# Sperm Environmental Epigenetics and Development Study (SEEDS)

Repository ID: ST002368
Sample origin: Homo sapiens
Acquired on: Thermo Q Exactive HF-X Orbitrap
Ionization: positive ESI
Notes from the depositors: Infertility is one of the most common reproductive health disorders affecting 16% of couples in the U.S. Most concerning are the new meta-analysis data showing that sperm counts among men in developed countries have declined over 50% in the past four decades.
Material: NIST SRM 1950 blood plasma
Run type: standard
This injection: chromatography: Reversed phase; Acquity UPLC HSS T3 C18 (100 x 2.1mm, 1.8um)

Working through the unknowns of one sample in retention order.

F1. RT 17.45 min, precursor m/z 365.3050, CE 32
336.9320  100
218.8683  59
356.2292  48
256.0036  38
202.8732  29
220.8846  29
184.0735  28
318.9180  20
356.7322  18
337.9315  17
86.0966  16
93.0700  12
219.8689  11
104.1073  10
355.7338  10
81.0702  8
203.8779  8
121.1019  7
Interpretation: Fragments with one fitting formula: 121.1019 C9H13+, 104.1073 C5H14NO+, 93.0700 C7H9+, 86.0966 C5H12N+, 81.0702 C6H9+. No confident formula. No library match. The spectrum may be mixed.

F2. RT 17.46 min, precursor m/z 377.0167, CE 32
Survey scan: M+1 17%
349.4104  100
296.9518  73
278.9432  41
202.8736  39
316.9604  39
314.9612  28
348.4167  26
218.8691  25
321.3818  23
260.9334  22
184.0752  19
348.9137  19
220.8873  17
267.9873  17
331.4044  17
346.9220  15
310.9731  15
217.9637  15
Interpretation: Likely inorganic or metal-containing ion. Estimated probability 0.80.

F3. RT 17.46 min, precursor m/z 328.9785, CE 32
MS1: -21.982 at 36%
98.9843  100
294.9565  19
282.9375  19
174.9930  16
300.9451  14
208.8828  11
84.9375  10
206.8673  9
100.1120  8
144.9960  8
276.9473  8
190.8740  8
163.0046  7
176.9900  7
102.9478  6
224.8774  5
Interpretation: Likely inorganic or metal-containing ion. Estimated probability 0.80.

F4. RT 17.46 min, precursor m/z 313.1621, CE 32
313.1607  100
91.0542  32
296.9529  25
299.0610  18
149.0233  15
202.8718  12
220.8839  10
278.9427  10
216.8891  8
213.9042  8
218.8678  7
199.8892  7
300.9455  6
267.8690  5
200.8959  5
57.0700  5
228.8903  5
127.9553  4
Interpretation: Tentative composition C14H26NaO6+. The call may need more than this one scan. The spectrum may be mixed.

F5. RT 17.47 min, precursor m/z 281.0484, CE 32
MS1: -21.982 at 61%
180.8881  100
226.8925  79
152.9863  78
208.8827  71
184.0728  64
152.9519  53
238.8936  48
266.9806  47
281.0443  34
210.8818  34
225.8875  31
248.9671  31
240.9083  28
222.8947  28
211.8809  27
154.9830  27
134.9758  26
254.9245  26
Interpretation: Likely inorganic or metal-containing ion. Estimated probability 0.80.

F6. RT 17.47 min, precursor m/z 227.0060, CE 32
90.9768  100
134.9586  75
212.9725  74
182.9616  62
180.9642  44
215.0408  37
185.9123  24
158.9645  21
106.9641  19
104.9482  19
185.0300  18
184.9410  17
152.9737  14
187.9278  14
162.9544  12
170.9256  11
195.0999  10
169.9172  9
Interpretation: Likely inorganic or metal-containing ion. Estimated probability 0.80. The spectrum may be mixed.

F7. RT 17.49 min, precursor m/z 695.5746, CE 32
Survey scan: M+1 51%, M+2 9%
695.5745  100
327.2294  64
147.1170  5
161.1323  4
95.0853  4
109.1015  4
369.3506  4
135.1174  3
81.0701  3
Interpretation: Probably CE 20:4, C47H76O2, as [M+Na]+. Estimated probability 0.78.
Annotated peaks: 81.0701 C6H9+; 95.0853 C7H11+; 109.1015 C8H13+; 135.1174 C10H15+; 147.1170 C11H15+; 161.1323 C12H17+; 327.2294 C20H32NaO2+; 695.5745 precursor

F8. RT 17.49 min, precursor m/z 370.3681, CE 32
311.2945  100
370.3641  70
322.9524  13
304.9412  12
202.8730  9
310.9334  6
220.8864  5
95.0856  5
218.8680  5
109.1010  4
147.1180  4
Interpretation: Mass differences fit C3H9N to 311.2945. Ranked ion formulas (unconfirmed): C23H48NO2+ 0.72. If right, neutral C23H47NO2, [M+H]+. Assuming C23H48NO2+: peaks explained: 311.2945 C20H39O2+, 109.1010 C8H13+, 95.0856 C7H11+. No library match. The spectrum may be mixed.

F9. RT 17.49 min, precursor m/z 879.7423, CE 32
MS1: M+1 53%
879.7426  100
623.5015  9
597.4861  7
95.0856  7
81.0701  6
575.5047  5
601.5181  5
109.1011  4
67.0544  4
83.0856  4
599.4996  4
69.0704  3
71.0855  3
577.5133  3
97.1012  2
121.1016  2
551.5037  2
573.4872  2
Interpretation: Likely formula C55H100O6 ([M+Na]+, ion C55H100NaO6+). Class: Glycerolipids. Estimated probability 0.89.
Annotated peaks: 67.0544 C5H7+; 69.0704 C5H9+; 71.0855 C5H11+; 81.0701 C6H9+; 83.0856 C6H11+; 95.0856 C7H11+; 97.1012 C7H13+; 109.1011 C8H13+; 121.1016 C9H13+; 551.5037 C35H67O4+; 575.5047 C37H67O4+; 599.4996 C37H68NaO4+; 623.5015 C39H68NaO4+; 879.7426 precursor

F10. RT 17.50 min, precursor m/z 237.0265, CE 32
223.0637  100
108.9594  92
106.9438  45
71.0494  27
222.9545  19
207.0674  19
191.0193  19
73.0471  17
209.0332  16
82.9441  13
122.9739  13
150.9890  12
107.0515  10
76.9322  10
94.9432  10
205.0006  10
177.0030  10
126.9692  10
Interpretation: Fragments with one fitting formula: 71.0494 C4H7O+. No confident formula. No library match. The spectrum may be mixed.

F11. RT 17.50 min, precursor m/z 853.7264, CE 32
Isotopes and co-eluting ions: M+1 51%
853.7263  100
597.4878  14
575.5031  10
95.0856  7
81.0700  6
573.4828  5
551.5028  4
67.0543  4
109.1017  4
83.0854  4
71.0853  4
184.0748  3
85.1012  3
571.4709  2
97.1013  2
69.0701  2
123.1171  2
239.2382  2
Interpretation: Tentative composition C53H98NaO6+.
Annotated peaks: 67.0543 C5H7+; 69.0701 C5H9+; 71.0853 C5H11+; 81.0700 C6H9+; 83.0854 C6H11+; 85.1012 C6H13+; 95.0856 C7H11+; 97.1013 C7H13+; 109.1017 C8H13+; 123.1171 C9H15+; 597.4878 C37H66NaO4+; 853.7263 precursor

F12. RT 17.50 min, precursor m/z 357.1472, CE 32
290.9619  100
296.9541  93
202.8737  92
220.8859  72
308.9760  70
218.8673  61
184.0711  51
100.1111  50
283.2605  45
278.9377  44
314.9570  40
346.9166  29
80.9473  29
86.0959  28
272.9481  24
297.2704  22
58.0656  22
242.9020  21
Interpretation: Fragments with one fitting formula: 58.0656 C3H8N+. No confident formula. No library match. The spectrum may be mixed.

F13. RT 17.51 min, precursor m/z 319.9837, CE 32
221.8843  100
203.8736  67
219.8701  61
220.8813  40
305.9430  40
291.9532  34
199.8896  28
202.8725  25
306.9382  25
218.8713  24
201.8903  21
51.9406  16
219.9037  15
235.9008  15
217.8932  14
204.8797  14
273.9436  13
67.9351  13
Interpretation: Likely inorganic or metal-containing ion. Estimated probability 0.80.

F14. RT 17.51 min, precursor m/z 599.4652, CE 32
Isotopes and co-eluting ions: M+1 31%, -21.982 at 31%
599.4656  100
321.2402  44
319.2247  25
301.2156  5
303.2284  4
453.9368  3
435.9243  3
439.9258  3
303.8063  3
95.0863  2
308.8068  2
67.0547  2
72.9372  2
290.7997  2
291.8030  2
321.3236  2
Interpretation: Likely formula C36H64O5 ([M+Na]+, ion C36H64NaO5+). Estimated probability 0.83.
Annotated peaks: 67.0547 C5H7+; 95.0863 C7H11+; 301.2156 C20H29O2+; 319.2247 C18H32NaO3+; 321.2402 C18H34NaO3+; 599.4656 precursor

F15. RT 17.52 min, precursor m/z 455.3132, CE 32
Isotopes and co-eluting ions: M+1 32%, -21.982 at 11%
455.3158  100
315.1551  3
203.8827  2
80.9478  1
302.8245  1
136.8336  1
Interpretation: Tentative composition C27H44NaO4+. This scan alone may not settle the call.

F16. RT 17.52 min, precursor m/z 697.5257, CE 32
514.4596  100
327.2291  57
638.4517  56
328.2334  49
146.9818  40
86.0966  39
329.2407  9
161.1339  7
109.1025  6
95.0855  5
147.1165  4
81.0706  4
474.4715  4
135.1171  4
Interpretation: Probably SM 32:1;O2, C37H75N2O6P, as [M+Na]+. Estimated probability 0.85. The spectrum may be mixed.
Annotated peaks: 81.0706 C6H9+; 86.0966 C5H12N+; 95.0855 C7H11+; 135.1171 C10H15+; 146.9818 C2H5NaO4P+; 147.1165 C11H15+; 514.4596 C32H61NNaO2+; 638.4517 C34H66NNaO6P+ (C3H9N lost)

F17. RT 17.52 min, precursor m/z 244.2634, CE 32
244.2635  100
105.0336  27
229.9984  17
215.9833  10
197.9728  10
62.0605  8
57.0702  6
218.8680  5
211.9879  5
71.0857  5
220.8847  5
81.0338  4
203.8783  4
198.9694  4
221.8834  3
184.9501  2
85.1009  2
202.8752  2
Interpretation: Likely formula C15H33NO ([M+H]+, ion C15H34NO+). The spectrum may be mixed.

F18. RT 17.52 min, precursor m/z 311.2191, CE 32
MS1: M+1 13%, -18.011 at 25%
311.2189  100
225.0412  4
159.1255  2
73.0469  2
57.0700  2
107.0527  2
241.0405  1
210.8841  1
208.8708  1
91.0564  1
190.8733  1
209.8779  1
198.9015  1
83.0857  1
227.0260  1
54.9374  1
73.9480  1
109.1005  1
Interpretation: Reads as magnesium adduct ion (MgC18H32ONa+). Estimated probability 0.97.

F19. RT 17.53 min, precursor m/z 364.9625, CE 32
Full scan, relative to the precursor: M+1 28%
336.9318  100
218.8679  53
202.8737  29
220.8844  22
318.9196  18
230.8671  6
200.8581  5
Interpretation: Likely inorganic or metal-containing ion. Estimated probability 0.80.

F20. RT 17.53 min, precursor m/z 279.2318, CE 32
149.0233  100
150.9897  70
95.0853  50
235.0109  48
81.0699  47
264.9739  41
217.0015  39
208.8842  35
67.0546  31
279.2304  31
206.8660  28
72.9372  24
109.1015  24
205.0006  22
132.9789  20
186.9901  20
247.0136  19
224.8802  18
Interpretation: Tentative composition C18H31O2+. Some main peaks are unassigned, so the spectrum may be mixed. The spectrum may be mixed.

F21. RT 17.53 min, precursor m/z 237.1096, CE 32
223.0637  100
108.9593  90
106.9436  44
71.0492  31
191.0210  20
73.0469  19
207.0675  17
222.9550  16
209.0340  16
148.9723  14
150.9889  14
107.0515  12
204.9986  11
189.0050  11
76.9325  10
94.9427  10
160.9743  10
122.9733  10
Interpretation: Likely siloxane background ion. This scan alone may not settle the call. Estimated probability 0.93. The spectrum may be mixed.

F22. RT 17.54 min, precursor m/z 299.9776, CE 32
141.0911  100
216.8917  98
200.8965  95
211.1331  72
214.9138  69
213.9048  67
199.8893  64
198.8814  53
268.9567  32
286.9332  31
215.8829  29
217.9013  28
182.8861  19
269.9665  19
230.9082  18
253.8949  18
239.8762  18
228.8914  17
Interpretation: Likely inorganic or metal-containing ion. Estimated probability 0.80. The spectrum may be mixed.

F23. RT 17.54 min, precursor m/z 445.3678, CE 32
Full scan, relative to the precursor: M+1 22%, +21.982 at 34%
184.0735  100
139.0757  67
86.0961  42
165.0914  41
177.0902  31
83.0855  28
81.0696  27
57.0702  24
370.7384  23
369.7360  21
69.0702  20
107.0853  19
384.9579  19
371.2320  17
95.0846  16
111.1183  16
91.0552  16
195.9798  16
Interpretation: Fragments with one fitting formula: 165.0914 C10H13O2+, 139.0757 C8H11O2+, 107.0853 C8H11+, 86.0961 C5H12N+, 83.0855 C6H11+, 81.0696 C6H9+, 69.0702 C5H9+, 57.0702 C4H9+. No confident formula. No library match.

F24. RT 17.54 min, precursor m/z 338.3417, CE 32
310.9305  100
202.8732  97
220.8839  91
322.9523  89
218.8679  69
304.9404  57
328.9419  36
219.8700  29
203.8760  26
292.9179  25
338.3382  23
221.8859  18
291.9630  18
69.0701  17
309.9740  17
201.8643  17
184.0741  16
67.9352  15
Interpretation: Tentative composition C22H44NO+. Some main peaks are unassigned, so the spectrum may be mixed. The spectrum may be mixed.

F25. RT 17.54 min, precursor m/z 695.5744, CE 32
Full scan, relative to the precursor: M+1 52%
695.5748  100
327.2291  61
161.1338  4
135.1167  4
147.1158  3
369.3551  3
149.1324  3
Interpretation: Probably CE 20:4, C47H76O2, as [M+Na]+. Estimated probability 0.80.
Annotated peaks: 135.1167 C10H15+; 149.1324 C11H17+; 327.2291 C20H32NaO2+; 695.5748 precursor
